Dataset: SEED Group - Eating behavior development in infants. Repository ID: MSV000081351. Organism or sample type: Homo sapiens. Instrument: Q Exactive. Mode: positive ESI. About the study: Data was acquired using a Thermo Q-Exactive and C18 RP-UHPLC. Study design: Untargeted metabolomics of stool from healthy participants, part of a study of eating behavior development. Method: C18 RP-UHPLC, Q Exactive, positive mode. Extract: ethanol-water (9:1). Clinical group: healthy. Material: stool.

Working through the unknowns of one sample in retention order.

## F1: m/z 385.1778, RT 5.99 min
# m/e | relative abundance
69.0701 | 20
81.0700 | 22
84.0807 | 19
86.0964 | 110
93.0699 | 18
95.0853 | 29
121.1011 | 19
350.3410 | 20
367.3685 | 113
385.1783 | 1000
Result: Fragments with one fitting formula: 121.1011 C9H13+, 95.0853 C7H11+, 93.0699 C7H9+, 86.0964 C5H12N+, 84.0807 C5H10N+, 81.0700 C6H9+, 69.0701 C5H9+.

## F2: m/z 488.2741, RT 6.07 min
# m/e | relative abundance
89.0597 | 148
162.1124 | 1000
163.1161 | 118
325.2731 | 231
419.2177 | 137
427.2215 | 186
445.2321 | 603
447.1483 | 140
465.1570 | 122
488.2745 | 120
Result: A weak lead: LPE 17:1, C22H44NO7P, [M+Na]+. Estimated probability 0.55.
Peaks: 488.2745 C22H44NNaO7P+ precursor | 445.2321 C20H39NaO7P+ | 427.2215 C20H37NaO6P+ | 325.2731 C20H37O3+ | 162.1124 C7H16NO3+ | 89.0597 C4H9O2+

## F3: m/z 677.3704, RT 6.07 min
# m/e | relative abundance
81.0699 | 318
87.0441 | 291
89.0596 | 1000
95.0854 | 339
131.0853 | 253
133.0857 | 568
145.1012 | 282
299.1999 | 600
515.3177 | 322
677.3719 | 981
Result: Losses from the precursor: C6H10O5 to 515.3177. Fragments with one fitting formula: 145.1012 C11H13+, 131.0853 C10H11+, 95.0854 C7H11+, 89.0596 C4H9O2+, 87.0441 C4H7O2+, 81.0699 C6H9+. Ranked ion formulas (unconfirmed): C31H58NaO14+, score 0.11.

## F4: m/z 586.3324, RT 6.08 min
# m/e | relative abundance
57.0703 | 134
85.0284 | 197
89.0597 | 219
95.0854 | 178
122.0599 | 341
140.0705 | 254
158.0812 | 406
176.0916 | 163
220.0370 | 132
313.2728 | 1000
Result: Ion formula probably C26H53NO11P+. Estimated probability 0.72.
Peaks: 313.2728 C19H37O3+ | 220.0370 C7H11NO5P+ | 176.0916 C7H14NO4+ | 158.0812 C7H12NO3+ | 140.0705 C7H10NO2+ | 122.0599 C7H8NO+ | 95.0854 C7H11+ | 89.0597 C4H9O2+ | 85.0284 C4H5O2+ | 57.0703 C4H9+

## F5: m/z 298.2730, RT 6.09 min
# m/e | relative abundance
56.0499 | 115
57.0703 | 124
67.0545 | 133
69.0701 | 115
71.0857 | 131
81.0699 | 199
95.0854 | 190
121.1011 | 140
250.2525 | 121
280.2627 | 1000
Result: A weak lead: SPB 18:2;O2, C18H35NO2, [M+H]+. Estimated probability 0.56.
Peaks: 280.2627 C18H34NO+ | 250.2525 C17H32N+ | 121.1011 C9H13+ | 95.0854 C7H11+ | 81.0699 C6H9+ | 71.0857 C5H11+ | 69.0701 C5H9+ | 67.0545 C5H7+ | 57.0703 C4H9+ | 56.0499 C3H6N+

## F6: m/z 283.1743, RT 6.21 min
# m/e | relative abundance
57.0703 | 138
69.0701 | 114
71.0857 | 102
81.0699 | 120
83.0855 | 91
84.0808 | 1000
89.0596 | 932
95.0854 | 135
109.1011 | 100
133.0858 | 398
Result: Fragments with one fitting formula: 109.1011 C8H13+, 95.0854 C7H11+, 89.0596 C4H9O2+, 84.0808 C5H10N+, 83.0855 C6H11+, 81.0699 C6H9+, 71.0857 C5H11+, 69.0701 C5H9+, 57.0703 C4H9+.

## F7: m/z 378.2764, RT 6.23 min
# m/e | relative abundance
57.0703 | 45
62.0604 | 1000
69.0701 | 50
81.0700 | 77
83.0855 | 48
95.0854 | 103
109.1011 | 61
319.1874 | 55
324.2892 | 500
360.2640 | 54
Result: Ion formula probably C20H41ClNO3+. Estimated probability 0.58.
Possible structures for C20H40ClNO3 [M+H]+ (probability): CCCCCCCCC(O)C(Cl)CCCCCCCC(=O)NCCO (in silico) (0.06) | CCCCCCCCC(Cl)C(O)CCCCCCCC(=O)NCCO (in silico) (0.05) | CCCCCCC(O)C(Cl)CCCCCCCCCC(=O)NCCO (in silico) (0.04) | other (0.85)
Peaks: 324.2892 C20H38NO2+ | 109.1011 C8H13+ | 95.0854 C7H11+ | 83.0855 C6H11+ | 81.0700 C6H9+ | 69.0701 C5H9+ | 62.0604 C2H8NO+ | 57.0703 C4H9+

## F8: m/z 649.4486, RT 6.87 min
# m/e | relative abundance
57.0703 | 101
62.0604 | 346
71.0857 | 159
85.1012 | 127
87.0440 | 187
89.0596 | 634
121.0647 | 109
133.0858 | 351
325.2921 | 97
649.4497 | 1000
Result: Likely formula C32H66O11 ([M+Na]+, ion C32H66NaO11+). Class: Organooxygen compounds. Another ion of the same compound would help confirm this. Estimated probability 0.74.
Peaks: 649.4497 C32H66NaO11+ precursor | 121.0647 C8H9O+ | 89.0596 C4H9O2+ | 87.0440 C4H7O2+ | 85.1012 C6H13+ | 71.0857 C5H11+ | 57.0703 C4H9+

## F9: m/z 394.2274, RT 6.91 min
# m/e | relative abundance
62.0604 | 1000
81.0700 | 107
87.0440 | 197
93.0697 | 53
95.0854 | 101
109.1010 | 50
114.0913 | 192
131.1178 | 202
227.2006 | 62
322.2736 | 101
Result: Fragments with one fitting formula: 131.1178 C6H15N2O+, 114.0913 C6H12NO+, 95.0854 C7H11+, 93.0697 C7H9+, 87.0440 C4H7O2+, 81.0700 C6H9+, 62.0604 C2H8NO+.

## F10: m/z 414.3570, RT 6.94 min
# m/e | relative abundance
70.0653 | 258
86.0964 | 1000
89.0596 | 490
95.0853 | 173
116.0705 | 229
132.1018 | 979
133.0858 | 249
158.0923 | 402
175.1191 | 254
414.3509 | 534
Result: Fragments with one fitting formula: 158.0923 C6H12N3O2+, 132.1018 C6H14NO2+, 116.0705 C5H10NO2+, 95.0853 C7H11+, 89.0596 C4H9O2+, 86.0964 C5H12N+, 70.0653 C4H8N+.

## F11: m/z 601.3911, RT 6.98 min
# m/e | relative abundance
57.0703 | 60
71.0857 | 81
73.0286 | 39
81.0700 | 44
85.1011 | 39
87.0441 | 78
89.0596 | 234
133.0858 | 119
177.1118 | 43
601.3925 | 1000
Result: Likely formula C30H58O10 ([M+Na]+, ion C30H58NaO10+). Another ion of the same compound would help confirm this. Estimated probability 0.75.
Peaks: 601.3925 C30H58NaO10+ precursor | 177.1118 C8H17O4+ | 89.0596 C4H9O2+ | 87.0441 C4H7O2+ | 85.1011 C6H13+ | 81.0700 C6H9+ | 73.0286 C3H5O2+ | 71.0857 C5H11+ | 57.0703 C4H9+

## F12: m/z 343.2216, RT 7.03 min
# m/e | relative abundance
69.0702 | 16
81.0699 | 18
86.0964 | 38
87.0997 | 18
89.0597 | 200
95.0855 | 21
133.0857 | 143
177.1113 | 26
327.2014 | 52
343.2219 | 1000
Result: Fragments with one fitting formula: 95.0855 C7H11+, 89.0597 C4H9O2+, 86.0964 C5H12N+, 81.0699 C6H9+, 69.0702 C5H9+. Ranked ion formulas (unconfirmed): C17H31N2O5+, score 0.13.

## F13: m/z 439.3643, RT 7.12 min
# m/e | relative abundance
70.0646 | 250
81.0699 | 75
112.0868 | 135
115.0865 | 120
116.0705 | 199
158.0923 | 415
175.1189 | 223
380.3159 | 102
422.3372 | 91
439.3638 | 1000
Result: A weak lead: FA 18:1 amide of arginine, C24H46N4O3, [M+H]+. Estimated probability 0.52.
Peaks: 439.3638 C24H47N4O3+ precursor | 422.3372 C24H44N3O3+ | 380.3159 C23H42NO3+ | 175.1189 C6H15N4O2+ | 158.0923 C6H12N3O2+ | 116.0705 C5H10NO2+ | 115.0865 C5H11N2O+ | 112.0868 C5H10N3+ | 81.0699 C6H9+ | 70.0646 C4H8N+

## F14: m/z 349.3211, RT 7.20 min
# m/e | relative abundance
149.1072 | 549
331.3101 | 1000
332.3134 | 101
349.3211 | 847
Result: Likely formula C22H40N2O ([M+H]+, ion C22H41N2O+). Estimated probability 0.87.
Peaks: 349.3211 C22H41N2O+ precursor | 331.3101 C22H39N2+ | 149.1072 C9H13N2+

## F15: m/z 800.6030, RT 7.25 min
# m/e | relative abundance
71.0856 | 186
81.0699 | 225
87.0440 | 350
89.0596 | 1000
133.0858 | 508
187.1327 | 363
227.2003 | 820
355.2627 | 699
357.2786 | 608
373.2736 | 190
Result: Fragments with one fitting formula: 89.0596 C4H9O2+, 87.0440 C4H7O2+, 81.0699 C6H9+, 71.0856 C5H11+.
